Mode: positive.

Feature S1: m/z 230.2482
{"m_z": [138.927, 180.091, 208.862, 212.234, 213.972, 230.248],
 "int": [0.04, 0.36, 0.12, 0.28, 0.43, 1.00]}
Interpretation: Best ion formula, uncertain: C14H32NO+. It comes off at 5.3 min.

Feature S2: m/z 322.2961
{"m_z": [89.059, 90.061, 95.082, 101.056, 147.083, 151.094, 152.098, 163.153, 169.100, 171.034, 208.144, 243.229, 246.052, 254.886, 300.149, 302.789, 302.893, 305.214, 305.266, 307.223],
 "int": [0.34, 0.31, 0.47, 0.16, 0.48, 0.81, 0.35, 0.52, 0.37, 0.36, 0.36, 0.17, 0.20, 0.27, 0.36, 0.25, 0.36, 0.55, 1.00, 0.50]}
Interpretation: Ion formula C17H40NO4+; adduct and structure open. This scan alone may not settle the call. Much of the strong signal is not assigned to this ion. It comes off at 6.5 min.

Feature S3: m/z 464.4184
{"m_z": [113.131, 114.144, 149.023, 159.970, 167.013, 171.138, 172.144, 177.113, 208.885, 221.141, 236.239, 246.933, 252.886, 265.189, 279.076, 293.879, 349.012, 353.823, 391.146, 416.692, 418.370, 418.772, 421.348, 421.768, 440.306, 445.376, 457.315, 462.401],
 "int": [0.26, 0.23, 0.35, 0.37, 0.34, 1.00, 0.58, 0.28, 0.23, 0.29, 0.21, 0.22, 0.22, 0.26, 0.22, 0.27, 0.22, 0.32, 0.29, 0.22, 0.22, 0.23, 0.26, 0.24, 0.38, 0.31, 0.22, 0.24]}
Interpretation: Fragments with one fitting formula: 113.131 C8H17+. It comes off at 9.2 min.

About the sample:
Organism: Homo sapiens
Acquired on: maXis
Method: C18 positive ESI, maXis Q-TOF
Time: week 9
Treatment: personal products resumed
Clinical group: healthy
Material: skin swab, Face
Project: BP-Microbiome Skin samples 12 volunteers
